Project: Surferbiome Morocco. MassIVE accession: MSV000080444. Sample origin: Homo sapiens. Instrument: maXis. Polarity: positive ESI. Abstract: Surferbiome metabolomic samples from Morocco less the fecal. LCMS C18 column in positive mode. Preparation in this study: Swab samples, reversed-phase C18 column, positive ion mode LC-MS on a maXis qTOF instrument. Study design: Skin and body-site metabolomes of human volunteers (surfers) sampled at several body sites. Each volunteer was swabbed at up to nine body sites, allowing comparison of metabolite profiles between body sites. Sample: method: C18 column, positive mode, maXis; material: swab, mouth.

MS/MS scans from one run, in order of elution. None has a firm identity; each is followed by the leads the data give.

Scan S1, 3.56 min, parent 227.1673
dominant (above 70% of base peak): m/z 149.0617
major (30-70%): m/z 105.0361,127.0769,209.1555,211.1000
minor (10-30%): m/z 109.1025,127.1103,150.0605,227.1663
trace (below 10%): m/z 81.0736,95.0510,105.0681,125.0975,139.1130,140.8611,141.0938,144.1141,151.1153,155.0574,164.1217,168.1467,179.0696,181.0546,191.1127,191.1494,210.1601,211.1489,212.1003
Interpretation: Best ion formula, uncertain: C13H23O3+. This scan alone may not settle the call. Much of the strong signal is not assigned to this ion.

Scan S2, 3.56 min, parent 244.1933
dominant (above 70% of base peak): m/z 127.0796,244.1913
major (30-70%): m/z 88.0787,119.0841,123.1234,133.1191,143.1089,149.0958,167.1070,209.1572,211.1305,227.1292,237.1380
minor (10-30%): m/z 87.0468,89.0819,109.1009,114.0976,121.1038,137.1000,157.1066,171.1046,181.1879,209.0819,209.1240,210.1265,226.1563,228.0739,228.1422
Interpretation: Best ion formula, uncertain: C13H26NO3+. Much of the strong signal is not assigned to this ion.

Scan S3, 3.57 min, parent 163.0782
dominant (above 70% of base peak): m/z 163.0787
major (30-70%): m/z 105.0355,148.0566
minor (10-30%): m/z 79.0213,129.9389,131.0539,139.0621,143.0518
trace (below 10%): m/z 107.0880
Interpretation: Best ion formula, uncertain: C10H11O2+. This scan alone may not settle the call.

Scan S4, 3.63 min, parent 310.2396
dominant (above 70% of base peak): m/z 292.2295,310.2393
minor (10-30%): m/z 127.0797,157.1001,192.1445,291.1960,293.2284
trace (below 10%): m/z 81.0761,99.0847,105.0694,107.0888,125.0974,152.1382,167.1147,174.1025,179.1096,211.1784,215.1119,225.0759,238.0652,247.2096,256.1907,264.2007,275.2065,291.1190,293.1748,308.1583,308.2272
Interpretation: Best ion formula, uncertain: C18H32NO3+.

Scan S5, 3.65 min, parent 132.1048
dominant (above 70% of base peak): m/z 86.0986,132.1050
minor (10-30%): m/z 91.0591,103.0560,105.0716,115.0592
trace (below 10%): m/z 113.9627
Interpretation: Mass differences fit CH2O2 to 86.0986. Small ions: 86.0986 C5H12N+. Often a marker: 86.0986 (leucine or isoleucine immonium); isomers are possible.

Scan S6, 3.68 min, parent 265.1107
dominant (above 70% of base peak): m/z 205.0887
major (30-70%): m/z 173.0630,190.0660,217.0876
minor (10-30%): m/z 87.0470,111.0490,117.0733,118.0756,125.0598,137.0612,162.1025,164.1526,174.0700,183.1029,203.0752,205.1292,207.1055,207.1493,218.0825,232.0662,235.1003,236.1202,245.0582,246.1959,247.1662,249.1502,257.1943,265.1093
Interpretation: Best ion formula, uncertain: C14H17O5+. This scan alone may not settle the call.

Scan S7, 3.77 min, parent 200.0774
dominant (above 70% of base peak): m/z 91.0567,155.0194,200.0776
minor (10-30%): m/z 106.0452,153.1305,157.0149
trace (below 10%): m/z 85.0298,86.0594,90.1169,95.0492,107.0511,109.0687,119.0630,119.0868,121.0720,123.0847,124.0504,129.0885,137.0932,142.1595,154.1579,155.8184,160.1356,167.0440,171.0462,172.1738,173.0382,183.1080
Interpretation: Composition C9H14NO2S+; not identified further. This scan alone may not settle the call.

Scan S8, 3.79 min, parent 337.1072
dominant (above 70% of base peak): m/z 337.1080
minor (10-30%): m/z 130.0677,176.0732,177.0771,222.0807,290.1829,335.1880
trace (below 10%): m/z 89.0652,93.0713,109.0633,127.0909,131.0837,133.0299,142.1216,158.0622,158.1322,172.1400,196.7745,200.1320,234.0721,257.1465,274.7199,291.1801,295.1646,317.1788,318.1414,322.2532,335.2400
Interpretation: Composition C18H18NaO5+; not identified further. Another ion of the same compound would help confirm this.

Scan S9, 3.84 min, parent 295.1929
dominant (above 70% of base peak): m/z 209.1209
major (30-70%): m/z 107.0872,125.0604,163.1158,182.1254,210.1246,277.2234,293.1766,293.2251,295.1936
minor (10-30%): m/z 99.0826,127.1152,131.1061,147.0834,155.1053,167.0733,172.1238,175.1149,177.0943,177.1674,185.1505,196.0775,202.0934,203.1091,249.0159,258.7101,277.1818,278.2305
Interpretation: Best ion formula, uncertain: C17H27O4+.

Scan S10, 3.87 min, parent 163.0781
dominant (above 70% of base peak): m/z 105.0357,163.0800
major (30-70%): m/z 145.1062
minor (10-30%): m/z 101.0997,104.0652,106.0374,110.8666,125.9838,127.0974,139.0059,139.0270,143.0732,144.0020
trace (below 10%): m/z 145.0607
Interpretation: Mass differences fit HF to 143.0732.

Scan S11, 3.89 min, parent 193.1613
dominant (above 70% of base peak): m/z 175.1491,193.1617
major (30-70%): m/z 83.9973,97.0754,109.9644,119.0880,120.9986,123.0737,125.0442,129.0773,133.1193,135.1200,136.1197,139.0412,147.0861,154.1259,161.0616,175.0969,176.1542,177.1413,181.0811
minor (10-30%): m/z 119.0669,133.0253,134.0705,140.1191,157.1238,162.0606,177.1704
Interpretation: Best ion formula, uncertain: C13H21O+. Much of the strong signal is not assigned to this ion.

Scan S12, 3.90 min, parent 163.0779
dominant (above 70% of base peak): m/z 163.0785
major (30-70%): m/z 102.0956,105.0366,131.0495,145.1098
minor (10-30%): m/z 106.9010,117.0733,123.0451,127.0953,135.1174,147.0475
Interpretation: Best ion formula, uncertain: C10H11O2+. This scan alone may not settle the call.

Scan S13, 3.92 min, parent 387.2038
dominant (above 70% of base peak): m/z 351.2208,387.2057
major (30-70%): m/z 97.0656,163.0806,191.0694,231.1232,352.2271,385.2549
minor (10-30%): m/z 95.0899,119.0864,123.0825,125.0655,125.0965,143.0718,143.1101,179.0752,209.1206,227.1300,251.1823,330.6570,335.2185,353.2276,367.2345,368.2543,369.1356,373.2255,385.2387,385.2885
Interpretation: Best ion formula, uncertain: C19H31O8+. Another ion of the same compound would help confirm this. Much of the strong signal is not assigned to this ion.

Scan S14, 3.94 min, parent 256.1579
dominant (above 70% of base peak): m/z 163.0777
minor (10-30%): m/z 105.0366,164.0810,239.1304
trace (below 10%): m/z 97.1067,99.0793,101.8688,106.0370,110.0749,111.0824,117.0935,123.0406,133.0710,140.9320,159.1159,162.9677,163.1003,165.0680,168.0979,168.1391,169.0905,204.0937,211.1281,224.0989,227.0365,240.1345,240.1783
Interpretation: Ion C13H22NO4+, likely [M+NH4]+ of C13H18O4; structure open. Likely class: Benzene and substituted derivatives. This scan alone may not settle the call.
Annotated peaks: 163.0777 C10H11O2+ (C3H11NO2 lost) | 239.1304 C13H19O4+ (NH3 lost)

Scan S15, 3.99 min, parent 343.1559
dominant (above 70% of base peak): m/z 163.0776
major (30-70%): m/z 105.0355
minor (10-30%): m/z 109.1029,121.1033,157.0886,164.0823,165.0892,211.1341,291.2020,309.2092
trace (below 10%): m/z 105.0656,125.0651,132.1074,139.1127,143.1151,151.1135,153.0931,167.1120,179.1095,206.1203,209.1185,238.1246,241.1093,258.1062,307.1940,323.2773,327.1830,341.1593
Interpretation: [M+H]+ of C20H22O5; probably Di(propylene glycol) dibenzoate, CC(COCC(C)OC(=O)c1ccccc1)OC(=O)c1ccccc1 or a near isomer.
Annotated peaks: 105.0355 C7H5O+ | 109.1029 C8H13+ | 121.1033 C9H13+ | 139.1127 C9H15O+ | 151.1135 C10H15O+ (C10H8O4 lost) | 153.0931 C9H13O2+ (C11H10O3 lost) | 157.0886 C8H13O3+ (C12H10O2 lost) | 163.0776 C10H11O2+ (C10H12O3 lost) | 179.1095 C11H15O2+ (C9H8O3 lost) | 209.1185 C12H17O3+ (C8H6O2 lost) | 211.1341 C12H19O3+ (C8H4O2 lost) | 241.1093 C12H17O5+ (C8H6 lost)
Possible structures for C20H22O5 [M+H]+ (probability): Di(propylene glycol) dibenzoate, CC(COCC(C)OC(=O)c1ccccc1)OC(=O)c1ccccc1 43% | 3-(3-benzoyloxypropoxy)propyl benzoate, O=C(OCCCOCCCOC(=O)c1ccccc1)c1ccccc1 8% | 2-(2-benzoyloxypropoxy)propyl benzoate, CC(COC(=O)c1ccccc1)OCC(C)OC(=O)c1ccccc1 7% | other 42%

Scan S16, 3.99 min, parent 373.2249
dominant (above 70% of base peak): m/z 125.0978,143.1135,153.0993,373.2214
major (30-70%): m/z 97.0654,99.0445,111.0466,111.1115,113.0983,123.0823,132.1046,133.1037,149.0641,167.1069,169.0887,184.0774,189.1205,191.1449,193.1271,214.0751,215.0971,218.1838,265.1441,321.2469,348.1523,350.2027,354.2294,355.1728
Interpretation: Best ion formula, uncertain: C19H33O7+. Another ion of the same compound would help confirm this. Much of the strong signal is not assigned to this ion.

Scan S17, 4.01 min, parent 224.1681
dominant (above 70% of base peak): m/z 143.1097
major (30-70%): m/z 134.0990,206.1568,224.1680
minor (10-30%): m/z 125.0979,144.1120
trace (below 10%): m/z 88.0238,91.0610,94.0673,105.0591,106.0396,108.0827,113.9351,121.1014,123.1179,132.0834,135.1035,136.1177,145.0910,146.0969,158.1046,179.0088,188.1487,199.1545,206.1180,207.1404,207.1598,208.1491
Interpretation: Ion C13H22NO2+, likely [M+H]+ of C13H21NO2; structure open.
Annotated peaks: 94.0673 C6H8N+ (C7H14O2 lost) | 108.0827 C7H10N+ (C6H12O2 lost) | 121.1014 C9H13+ (C4H9NO2 lost) | 123.1179 C9H15+ (C4H7NO2 lost) | 125.0979 C8H13O+ (C5H9NO lost) | 134.0990 C9H12N+ (C4H10O2 lost) | 146.0969 C10H12N+ (C3H10O2 lost) | 206.1568 C13H20NO+ (H2O lost) | 207.1404 C13H19O2+ (NH3 lost) | 224.1680 C13H22NO2+ precursor

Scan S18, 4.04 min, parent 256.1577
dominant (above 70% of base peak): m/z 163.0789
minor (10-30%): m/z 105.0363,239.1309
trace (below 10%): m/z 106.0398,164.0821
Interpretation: Composition C13H22NO4+; not identified further. This scan alone may not settle the call. Much of the strong signal is not assigned to this ion.

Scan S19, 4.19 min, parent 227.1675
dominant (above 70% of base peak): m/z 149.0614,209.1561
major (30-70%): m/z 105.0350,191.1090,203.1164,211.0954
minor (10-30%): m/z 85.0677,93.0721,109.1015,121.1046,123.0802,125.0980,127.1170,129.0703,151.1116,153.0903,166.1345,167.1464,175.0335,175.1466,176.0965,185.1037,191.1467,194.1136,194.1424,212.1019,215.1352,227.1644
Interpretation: Composition C13H23O3+; not identified further. This scan alone may not settle the call. Much of the strong signal is not assigned to this ion.
